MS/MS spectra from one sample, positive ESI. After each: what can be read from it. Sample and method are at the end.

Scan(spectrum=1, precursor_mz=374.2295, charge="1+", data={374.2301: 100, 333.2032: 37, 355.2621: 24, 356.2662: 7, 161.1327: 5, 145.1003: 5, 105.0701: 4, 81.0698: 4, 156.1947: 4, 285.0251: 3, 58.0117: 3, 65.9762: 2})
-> Ion formula probably C20H33NNaO4+. A better scan would help confirm this. RT 5.9 min.
Peaks:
- 374.2301: C20H33NNaO4+ (precursor)
- 333.2032: C18H30NaO4+ loss of C2H3N
- 161.1327: C12H17+
- 145.1003: C11H13+
- 105.0701: C8H9+
- 81.0698: C6H9+

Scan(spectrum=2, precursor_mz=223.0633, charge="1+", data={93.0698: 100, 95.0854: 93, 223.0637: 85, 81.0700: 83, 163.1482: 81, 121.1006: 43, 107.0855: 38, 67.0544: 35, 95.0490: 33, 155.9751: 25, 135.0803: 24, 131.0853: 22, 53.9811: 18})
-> Reads as inorganic or metal-containing ion. A better scan would help confirm this. RT 5.9 min.

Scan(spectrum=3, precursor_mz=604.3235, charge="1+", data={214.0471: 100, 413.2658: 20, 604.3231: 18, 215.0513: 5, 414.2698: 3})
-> Ion formula probably C34H47NNaO7+. RT 5.9 min.
Chance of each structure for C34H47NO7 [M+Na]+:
- CC(CCC(=O)O)C1CCC2C3C(O)CC4CC(OC(=O)CC5C(=O)Nc6ccccc65)CCC4(C)C3CC(O)C12C (in silico): 0.23
- something else: 0.77
Peaks:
- 604.3231: C34H47NNaO7+ (precursor)
- 413.2658: C24H38NaO4+ loss of C10H9NO3
- 214.0471: C10H9NNaO3+

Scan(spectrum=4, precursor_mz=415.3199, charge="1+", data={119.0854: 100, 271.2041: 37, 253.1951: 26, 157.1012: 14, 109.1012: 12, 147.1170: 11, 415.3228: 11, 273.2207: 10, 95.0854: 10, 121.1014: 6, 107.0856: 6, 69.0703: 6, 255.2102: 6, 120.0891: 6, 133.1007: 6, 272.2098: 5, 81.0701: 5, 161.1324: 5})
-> Tentatively diosgenin, CC1CCC2(OC1)OC1CC3C4CC=C5CC(O)CCC5(C)C4CCC3(C)C1C2C (C27H42O3, [M+H]+). RT 5.9 min.
Chance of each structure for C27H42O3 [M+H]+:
- diosgenin, CC1CCC2(OC1)OC1CC3C4CC=C5CC(O)CCC5(C)C4CCC3(C)C1C2C: 0.61
- CC1CCC2(OC1)OC1CC3C4CC(O)C5CC=CCC5(C)C4CCC3(C)C1C2C: 0.09
- CC1CCC2(OC1)OC1CC3C4CC=C5CC(O)CCC5(C)C4CCC3C1(C)C2C: 0.06
- CC1CCC2(OC1)OC1C(O)C3C4CCC5CC=CCC5(C)C4CCC3(C)C1C2C: 0.04
- something else: 0.20
Peaks:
- 415.3228: C27H43O3+ (precursor)
- 273.2207: C19H29O+ loss of C8H14O2
- 255.2102: C19H27+ loss of C8H16O3
- 253.1951: C19H25+ loss of C8H18O3
- 161.1324: C12H17+
- 157.1012: C12H13+
- 147.1170: C11H15+
- 133.1007: C10H13+
- 121.1014: C9H13+
- 119.0854: C9H11+
- 109.1012: C8H13+
- 107.0856: C8H11+
- 95.0854: C7H11+
- 81.0701: C6H9+
- 69.0703: C5H9+

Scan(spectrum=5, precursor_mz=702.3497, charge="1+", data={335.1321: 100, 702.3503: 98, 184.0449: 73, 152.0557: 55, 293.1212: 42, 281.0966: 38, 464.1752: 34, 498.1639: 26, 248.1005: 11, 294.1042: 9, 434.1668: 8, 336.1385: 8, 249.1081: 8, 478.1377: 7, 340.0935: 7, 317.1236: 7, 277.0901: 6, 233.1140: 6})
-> Ion C33H53N5NaO8S+, likely [M+Na]+ of C33H53N5O8S; structure open. RT 5.9 min.
Peaks:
- 702.3503: C33H53N5NaO8S+ (precursor)
- 249.1081: C9H17N2O6+
- 248.1005: C10H15N3NaO3+

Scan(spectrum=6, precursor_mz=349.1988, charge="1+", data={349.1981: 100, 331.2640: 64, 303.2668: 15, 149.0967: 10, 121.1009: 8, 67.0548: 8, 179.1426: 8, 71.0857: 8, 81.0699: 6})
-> Low-mass fragments fit 149.0967 C10H13O+, 121.1009 C9H13+, 81.0699 C6H9+, 71.0857 C5H11+, 67.0548 C5H7+. RT 6.0 min.

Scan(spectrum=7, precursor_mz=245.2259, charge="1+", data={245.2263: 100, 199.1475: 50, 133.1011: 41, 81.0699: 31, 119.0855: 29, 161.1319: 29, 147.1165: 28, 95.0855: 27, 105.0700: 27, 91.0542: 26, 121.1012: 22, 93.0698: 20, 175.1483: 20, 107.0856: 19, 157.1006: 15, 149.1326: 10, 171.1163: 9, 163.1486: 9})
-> Ion formula C18H29+; adduct and structure open. RT 6.0 min.
Chance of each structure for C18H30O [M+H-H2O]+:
- octadeca-7,9,12,15-tetraen-6-ol, CCC=CCC=CCC=CC=CC(O)CCCCC: 0.30
- octadeca-6,10,12,15-tetraen-9-ol, CCC=CCC=CC=CC(O)CC=CCCCCC: 0.19
- octadeca-4,6,9,12-tetraen-3-ol, CCCCCC=CCC=CCC=CC=CC(O)CC: 0.08
- octadeca-3,5,9,12-tetraen-7-ol, CCC=CC=CC(O)CC=CCC=CCCCCC: 0.04
- something else: 0.39
Peaks:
- 245.2263: C18H29+ (precursor)
- 175.1483: C13H19+ loss of C5H10
- 163.1486: C12H19+ loss of C6H10
- 161.1319: C12H17+ loss of C6H12
- 149.1326: C11H17+ loss of C7H12
- 147.1165: C11H15+ loss of C7H14
- 133.1011: C10H13+ loss of C8H16
- 121.1012: C9H13+ loss of C9H16
- 119.0855: C9H11+ loss of C9H18
- 107.0856: C8H11+ loss of C10H18
- 105.0700: C8H9+ loss of C10H20
- 95.0855: C7H11+ loss of C11H18
- 93.0698: C7H9+ loss of C11H20
- 91.0542: C7H7+ loss of C11H22
- 81.0699: C6H9+ loss of C12H20

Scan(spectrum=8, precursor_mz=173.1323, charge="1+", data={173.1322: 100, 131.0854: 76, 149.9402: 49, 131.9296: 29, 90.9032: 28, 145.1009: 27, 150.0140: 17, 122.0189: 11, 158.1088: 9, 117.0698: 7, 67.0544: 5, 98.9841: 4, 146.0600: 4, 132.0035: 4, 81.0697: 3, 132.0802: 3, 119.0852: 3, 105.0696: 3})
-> Ion formula probably C13H17+. RT 6.0 min.

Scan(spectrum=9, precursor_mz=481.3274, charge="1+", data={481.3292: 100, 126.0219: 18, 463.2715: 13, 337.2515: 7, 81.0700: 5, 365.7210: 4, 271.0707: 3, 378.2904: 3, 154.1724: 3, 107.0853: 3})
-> Low-mass fragments fit 107.0853 C8H11+, 81.0700 C6H9+. RT 6.0 min.

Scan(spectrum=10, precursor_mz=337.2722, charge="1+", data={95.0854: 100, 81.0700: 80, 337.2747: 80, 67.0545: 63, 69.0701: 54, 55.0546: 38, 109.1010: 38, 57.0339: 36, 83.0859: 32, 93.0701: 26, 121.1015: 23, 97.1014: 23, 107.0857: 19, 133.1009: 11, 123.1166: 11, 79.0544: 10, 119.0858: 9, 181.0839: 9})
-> Tentatively the lipid MG 18:2 (C21H38O4, [M+H-H2O]+). RT 6.1 min.
Peaks:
- 337.2747: C21H37O3+ (precursor)
- 133.1009: C10H13+
- 123.1166: C9H15+
- 121.1015: C9H13+
- 119.0858: C9H11+
- 109.1010: C8H13+
- 107.0857: C8H11+
- 97.1014: C7H13+
- 95.0854: C7H11+
- 93.0701: C7H9+
- 83.0859: C6H11+
- 81.0700: C6H9+
- 79.0544: C6H7+
- 69.0701: C5H9+
- 67.0545: C5H7+
- 57.0339: C3H5O+
- 55.0546: C4H7+

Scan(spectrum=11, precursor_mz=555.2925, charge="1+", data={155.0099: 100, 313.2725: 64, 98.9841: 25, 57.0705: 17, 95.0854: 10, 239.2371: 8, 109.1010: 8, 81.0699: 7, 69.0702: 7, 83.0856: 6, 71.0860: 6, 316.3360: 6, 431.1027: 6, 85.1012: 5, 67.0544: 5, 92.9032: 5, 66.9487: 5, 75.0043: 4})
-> Probably LPI 16:0, C25H49O12P, as [M+H-H2O]+. RT 6.1 min.
Peaks:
- 313.2725: C19H37O3+
- 239.2371: C16H31O+
- 155.0099: C3H8O5P+
- 109.1010: C8H13+
- 98.9841: H4O4P+
- 95.0854: C7H11+
- 85.1012: C6H13+
- 83.0856: C6H11+
- 81.0699: C6H9+
- 71.0860: C5H11+
- 69.0702: C5H9+
- 67.0544: C5H7+
- 57.0705: C4H9+

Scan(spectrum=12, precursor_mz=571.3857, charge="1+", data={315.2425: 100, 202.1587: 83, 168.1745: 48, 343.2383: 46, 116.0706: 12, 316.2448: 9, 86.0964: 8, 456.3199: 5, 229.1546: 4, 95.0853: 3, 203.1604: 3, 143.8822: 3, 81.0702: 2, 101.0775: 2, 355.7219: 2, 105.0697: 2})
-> Low-mass fragments fit 168.1745 C11H22N+, 116.0706 C5H10NO2+, 86.0964 C5H12N+. RT 6.1 min.

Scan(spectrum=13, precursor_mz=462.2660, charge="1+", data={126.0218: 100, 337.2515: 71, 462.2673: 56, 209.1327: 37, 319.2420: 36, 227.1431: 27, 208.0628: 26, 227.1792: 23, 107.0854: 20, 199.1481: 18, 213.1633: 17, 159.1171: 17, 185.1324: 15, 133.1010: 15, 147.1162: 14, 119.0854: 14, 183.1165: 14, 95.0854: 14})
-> Ion formula probably C26H40NO4S+. RT 6.1 min.
Peaks:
- 462.2673: C26H40NO4S+ (precursor)
- 337.2515: C24H33O+ loss of C2H7NO3S
- 319.2420: C24H31+ loss of C2H9NO4S
- 227.1792: C17H23+
- 227.1431: C16H19O+
- 213.1633: C16H21+
- 209.1327: C16H17+
- 208.0628: C7H14NO4S+
- 199.1481: C15H19+
- 185.1324: C14H17+
- 183.1165: C14H15+
- 159.1171: C12H15+
- 147.1162: C11H15+
- 133.1010: C10H13+
- 126.0218: C2H8NO3S+
- 119.0854: C9H11+
- 107.0854: C8H11+
- 95.0854: C7H11+

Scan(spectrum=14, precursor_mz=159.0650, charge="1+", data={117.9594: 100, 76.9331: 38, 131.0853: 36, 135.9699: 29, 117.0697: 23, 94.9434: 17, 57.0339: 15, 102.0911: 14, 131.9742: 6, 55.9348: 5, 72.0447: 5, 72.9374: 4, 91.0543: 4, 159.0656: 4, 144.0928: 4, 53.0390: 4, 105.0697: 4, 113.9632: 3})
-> Reads as inorganic or metal-containing ion. A better scan would help confirm this. RT 6.1 min.

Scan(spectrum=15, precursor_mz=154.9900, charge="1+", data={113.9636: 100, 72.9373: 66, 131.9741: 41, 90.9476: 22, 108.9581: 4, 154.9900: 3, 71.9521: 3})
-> Reads as inorganic or metal-containing ion. RT 6.1 min.

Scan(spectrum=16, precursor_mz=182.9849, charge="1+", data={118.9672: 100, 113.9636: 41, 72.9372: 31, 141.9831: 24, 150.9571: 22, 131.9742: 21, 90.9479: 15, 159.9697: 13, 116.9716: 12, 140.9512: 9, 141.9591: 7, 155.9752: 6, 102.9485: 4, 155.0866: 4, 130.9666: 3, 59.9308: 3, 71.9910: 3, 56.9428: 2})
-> Reads as inorganic or metal-containing ion. RT 6.1 min.

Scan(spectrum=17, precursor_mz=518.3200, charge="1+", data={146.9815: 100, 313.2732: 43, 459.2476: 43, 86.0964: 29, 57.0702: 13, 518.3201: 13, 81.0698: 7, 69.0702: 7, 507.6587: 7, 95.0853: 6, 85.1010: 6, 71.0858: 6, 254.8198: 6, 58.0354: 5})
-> Probably LPC 16:0, C24H50NO7P, as [M+Na]+. RT 6.2 min.
Peaks:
- 518.3201: C24H50NNaO7P+ (precursor)
- 459.2476: C21H41NaO7P+ loss of C3H9N
- 313.2732: C19H37O3+
- 146.9815: C2H5NaO4P+
- 95.0853: C7H11+
- 86.0964: C5H12N+
- 85.1010: C6H13+
- 81.0698: C6H9+
- 71.0858: C5H11+
- 69.0702: C5H9+
- 57.0702: C4H9+

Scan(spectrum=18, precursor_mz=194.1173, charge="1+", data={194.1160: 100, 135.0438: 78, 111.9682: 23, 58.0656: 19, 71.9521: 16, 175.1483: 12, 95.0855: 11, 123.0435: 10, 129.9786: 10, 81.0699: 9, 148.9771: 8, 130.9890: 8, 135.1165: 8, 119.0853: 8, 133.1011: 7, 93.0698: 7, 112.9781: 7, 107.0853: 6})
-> Ion C11H16NO2+, likely [M]+ of C11H16NO2; structure open. RT 6.2 min.
Chance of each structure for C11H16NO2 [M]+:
- (4-carboxyphenyl)methyl-trimethylazanium, C[N+](C)(C)Cc1ccc(C(=O)O)cc1: 0.48
- (3-carboxyphenyl)methyl-trimethylazanium, C[N+](C)(C)Cc1cccc(C(=O)O)c1: 0.03
- something else: 0.49
Peaks:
- 194.1160: C11H16NO2+ (precursor)
- 135.1165: C10H15+ loss of CHNO2
- 135.0438: C8H7O2+ loss of C3H9N
- 133.1011: C10H13+ loss of CH3NO2
- 123.0435: C7H7O2+ loss of C4H9N
- 119.0853: C9H11+ loss of C2H5NO2
- 107.0853: C8H11+ loss of C3H5NO2
- 95.0855: C7H11+ loss of C4H5NO2
- 93.0698: C7H9+ loss of C4H7NO2
- 81.0699: C6H9+ loss of C5H7NO2
- 58.0656: C3H8N+ loss of C8H8O2

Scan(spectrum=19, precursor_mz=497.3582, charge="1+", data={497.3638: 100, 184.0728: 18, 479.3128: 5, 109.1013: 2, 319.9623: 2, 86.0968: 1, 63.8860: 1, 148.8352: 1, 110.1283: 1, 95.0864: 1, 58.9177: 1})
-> Low-mass fragments fit 109.1013 C8H13+, 86.0968 C5H12N+. RT 6.2 min.

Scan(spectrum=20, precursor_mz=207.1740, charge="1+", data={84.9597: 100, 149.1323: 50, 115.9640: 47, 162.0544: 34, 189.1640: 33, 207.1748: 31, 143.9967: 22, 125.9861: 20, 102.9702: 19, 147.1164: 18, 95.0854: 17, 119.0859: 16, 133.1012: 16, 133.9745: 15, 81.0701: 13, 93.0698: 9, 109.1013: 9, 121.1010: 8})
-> Ion formula C14H23O+; adduct and structure open. Some main peaks are unassigned, so the spectrum may be mixed. RT 6.2 min.

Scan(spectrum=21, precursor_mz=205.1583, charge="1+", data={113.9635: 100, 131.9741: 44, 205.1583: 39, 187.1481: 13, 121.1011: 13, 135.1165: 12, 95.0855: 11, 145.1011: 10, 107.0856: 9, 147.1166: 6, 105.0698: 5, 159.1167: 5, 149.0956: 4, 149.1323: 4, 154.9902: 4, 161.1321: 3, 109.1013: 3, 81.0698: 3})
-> Ion formula C14H21O+; adduct and structure open. Some main peaks are unassigned, so the spectrum may be mixed. RT 6.3 min.

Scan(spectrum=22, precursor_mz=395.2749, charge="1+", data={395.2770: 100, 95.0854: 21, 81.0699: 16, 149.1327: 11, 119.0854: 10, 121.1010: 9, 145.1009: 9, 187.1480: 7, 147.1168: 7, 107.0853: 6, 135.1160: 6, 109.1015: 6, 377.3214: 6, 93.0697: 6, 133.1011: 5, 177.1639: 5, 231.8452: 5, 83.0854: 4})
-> Low-mass fragments fit 149.1327 C11H17+, 147.1168 C11H15+, 145.1009 C11H13+, 135.1160 C10H15+, 133.1011 C10H13+, 121.1010 C9H13+, 119.0854 C9H11+, 109.1015 C8H13+, 107.0853 C8H11+, 95.0854 C7H11+, 93.0697 C7H9+, 83.0854 C6H11+, 81.0699 C6H9+. RT 6.3 min.

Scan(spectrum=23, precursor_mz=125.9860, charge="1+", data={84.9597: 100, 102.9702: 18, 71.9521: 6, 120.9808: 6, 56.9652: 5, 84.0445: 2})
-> Likely calcium adduct ion: CaC3H4NO2+. RT 6.3 min.

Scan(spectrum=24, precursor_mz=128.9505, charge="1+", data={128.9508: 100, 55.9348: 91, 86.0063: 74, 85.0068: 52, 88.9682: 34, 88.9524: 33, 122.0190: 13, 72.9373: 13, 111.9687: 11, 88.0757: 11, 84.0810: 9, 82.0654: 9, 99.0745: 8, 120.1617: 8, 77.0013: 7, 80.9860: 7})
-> Reads as inorganic or metal-containing ion. RT 6.3 min.

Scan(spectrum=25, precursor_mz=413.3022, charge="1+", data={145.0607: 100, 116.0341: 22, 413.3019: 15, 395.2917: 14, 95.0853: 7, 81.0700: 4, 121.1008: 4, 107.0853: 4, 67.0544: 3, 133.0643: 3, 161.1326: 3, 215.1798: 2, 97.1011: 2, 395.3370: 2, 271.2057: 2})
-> Ranked ion formulas (unconfirmed): C22H41N2O5+ 0.68. The first would be C22H40N2O5 as [M+H]+. If C22H41N2O5+: fragment formulas: 395.2917 C22H39N2O4+, 145.0607 C5H9N2O3+, 116.0341 C4H6NO3+, 95.0853 C7H11+, 81.0700 C6H9+. Mass differences fit H2O to 395.2917. RT 6.3 min.

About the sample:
Source: Mus musculus
Instrument: Q Exactive
Sample: extract: methanol-water (1:1); strain: C57BL/6N; time: post stress; sleep: sleep deprivation; treatment: MV; latitude and longitude as deposited: 42.06 N, 87.67 W; material: stool; method: C18 reverse phase, positive mode, Q Exactive
Project: ONR Primary - Stool
